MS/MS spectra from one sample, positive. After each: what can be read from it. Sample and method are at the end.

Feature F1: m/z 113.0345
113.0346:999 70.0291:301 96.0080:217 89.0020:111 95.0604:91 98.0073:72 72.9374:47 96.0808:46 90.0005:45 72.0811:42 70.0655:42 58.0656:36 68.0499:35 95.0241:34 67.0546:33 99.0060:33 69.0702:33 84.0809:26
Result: [M+H]+ of C4H4N2O2; best candidate, uncertain: Uracil, O=c1cc[nH]c(=O)[nH]1. Elutes at 8.1 min.

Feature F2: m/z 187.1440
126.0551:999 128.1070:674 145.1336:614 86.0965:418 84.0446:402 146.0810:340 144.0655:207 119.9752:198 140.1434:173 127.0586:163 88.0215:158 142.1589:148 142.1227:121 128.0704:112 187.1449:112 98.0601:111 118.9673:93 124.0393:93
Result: C9H19N2O2+; most likely C9H18N2O2 as [M+H]+. No structure assigned. Class: Carboxylic acids and derivatives. Elutes at 8.1 min.
Fragment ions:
  187.1449: C9H19N2O2+ (precursor)
  145.1336: C7H17N2O+ (loss of C2H2O)
  142.1227: C8H16NO+ (loss of CH3NO)
  128.1070: C7H14NO+ (loss of C2H5NO)
  128.0704: C6H10NO2+ (loss of C3H9N)
  98.0601: C5H8NO+ (loss of C4H11NO)
  86.0965: C5H12N+ (loss of C4H7NO2)
  84.0446: C4H6NO+ (loss of C5H13NO)
Possible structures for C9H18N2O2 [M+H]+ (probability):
  N-(5-acetamidopentyl)acetamide, CC(=O)NCCCCCNC(C)=O (0.23)
  other (0.77)

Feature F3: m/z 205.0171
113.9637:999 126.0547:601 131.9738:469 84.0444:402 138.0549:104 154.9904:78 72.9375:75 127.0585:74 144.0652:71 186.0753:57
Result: Likely inorganic or metal-containing ion. This scan alone may not settle the call. Elutes at 8.2 min.

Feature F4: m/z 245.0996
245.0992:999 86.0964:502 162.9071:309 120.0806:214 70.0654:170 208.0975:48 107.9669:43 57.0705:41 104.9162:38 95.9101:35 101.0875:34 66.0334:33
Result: Low-mass fragments fit 120.0806 C8H10N+, 86.0964 C5H12N+, 70.0654 C4H8N+, 66.0334 C4H4N+, 57.0705 C4H9+. Often a marker: 120.0806 (phenylalanine immonium), 86.0964 (leucine or isoleucine immonium), 70.0654 (proline immonium); isomers are possible. Formula: undetermined. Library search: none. Elutes at 8.2 min.

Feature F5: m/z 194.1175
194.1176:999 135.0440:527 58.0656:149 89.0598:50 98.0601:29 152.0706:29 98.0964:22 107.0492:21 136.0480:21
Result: [M]+ of C11H16NO2; best candidate, uncertain: (4-carboxyphenyl)methyl-trimethylazanium, C[N+](C)(C)Cc1ccc(C(=O)O)cc1. Elutes at 8.2 min.
Fragment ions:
  194.1176: C11H16NO2+ (precursor)
  152.0706: C8H10NO2+ (loss of C3H6)
  135.0440: C8H7O2+ (loss of C3H9N)
  107.0492: C7H7O+ (loss of C4H9NO)
  98.0964: C6H12N+ (loss of C5H4O2)
  98.0601: C5H8NO+ (loss of C6H8O)
  58.0656: C3H8N+ (loss of C8H8O2)
Possible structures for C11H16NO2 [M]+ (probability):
  (4-carboxyphenyl)methyl-trimethylazanium, C[N+](C)(C)Cc1ccc(C(=O)O)cc1 (0.56)
  (3-carboxyphenyl)methyl-trimethylazanium, C[N+](C)(C)Cc1cccc(C(=O)O)c1 (0.06)
  other (0.38)

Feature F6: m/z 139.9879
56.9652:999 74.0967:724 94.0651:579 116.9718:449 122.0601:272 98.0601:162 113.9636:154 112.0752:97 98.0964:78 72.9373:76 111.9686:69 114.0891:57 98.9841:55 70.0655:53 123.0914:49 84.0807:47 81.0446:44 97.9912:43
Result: Likely inorganic or metal-containing ion. This scan alone may not settle the call. Elutes at 8.2 min.

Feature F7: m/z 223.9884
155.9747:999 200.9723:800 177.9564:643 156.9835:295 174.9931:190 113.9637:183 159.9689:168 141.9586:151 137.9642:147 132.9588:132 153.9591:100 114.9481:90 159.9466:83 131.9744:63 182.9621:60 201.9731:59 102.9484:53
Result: Likely inorganic or metal-containing ion. Elutes at 8.2 min.

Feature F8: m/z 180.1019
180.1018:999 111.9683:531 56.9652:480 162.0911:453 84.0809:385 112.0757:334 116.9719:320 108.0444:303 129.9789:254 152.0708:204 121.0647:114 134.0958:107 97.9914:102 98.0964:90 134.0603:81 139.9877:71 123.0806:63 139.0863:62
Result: C10H14NO2+; most likely C10H13NO2 as [M+H]+. No structure assigned. Elutes at 8.2 min.
Fragment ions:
  180.1018: C10H14NO2+ (precursor)
  162.0911: C10H12NO+ (loss of H2O)
  152.0708: C8H10NO2+ (loss of C2H4)
  134.0958: C9H12N+ (loss of CH2O2)
  134.0603: C8H8NO+ (loss of C2H6O)
  123.0806: C8H11O+ (loss of C2H3NO)
  121.0647: C8H9O+ (loss of C2H5NO)
  112.0757: C6H10NO+ (loss of C4H4O)
  108.0444: C6H6NO+ (loss of C4H8O)
  98.0964: C6H12N+ (loss of C4H2O2)
  84.0809: C5H10N+ (loss of C5H4O2)
Possible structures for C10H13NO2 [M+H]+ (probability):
  phenacetin, CCOc1ccc(NC(C)=O)cc1 (0.20)
  other (0.80)

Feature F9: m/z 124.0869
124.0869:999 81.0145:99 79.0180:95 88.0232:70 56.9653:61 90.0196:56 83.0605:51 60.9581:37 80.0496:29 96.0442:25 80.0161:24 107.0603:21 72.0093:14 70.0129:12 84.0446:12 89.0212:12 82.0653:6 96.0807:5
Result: Ion formula probably C6H10N3+. Elutes at 8.2 min.

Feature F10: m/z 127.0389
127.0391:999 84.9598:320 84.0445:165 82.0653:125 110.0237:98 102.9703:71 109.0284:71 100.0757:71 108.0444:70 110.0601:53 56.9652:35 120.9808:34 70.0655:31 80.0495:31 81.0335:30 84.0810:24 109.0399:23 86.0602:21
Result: Composition C6H7O3+; not identified further. Elutes at 8.2 min.

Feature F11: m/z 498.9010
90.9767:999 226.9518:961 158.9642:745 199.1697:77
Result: Reads as salt cluster ion (C7H3O10F6Na6+). Elutes at 8.2 min.

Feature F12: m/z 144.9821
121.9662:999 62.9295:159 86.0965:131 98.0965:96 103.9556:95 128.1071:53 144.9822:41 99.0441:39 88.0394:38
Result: Likely inorganic or metal-containing ion. Elutes at 8.3 min.

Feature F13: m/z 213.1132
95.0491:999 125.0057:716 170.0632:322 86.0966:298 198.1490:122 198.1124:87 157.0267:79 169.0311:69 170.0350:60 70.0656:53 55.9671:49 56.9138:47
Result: Low-mass fragments fit 95.0491 C6H7O+, 70.0656 C4H8N+. Formula: undetermined. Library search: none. Elutes at 8.3 min.

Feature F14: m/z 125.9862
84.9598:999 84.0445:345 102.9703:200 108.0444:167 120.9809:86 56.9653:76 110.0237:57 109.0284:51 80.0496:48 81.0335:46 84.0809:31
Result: Reads as calcium adduct ion (CaC3H4NO2+). Elutes at 8.3 min.

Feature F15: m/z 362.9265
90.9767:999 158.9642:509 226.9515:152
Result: Reads as salt cluster ion (C5H5O10Na6+). Elutes at 8.3 min.

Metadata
Mass spectrometer: Q Exactive
Study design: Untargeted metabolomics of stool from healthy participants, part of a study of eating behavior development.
Run type: blank
Method: C18 RP-UHPLC, Q Exactive, positive mode
Data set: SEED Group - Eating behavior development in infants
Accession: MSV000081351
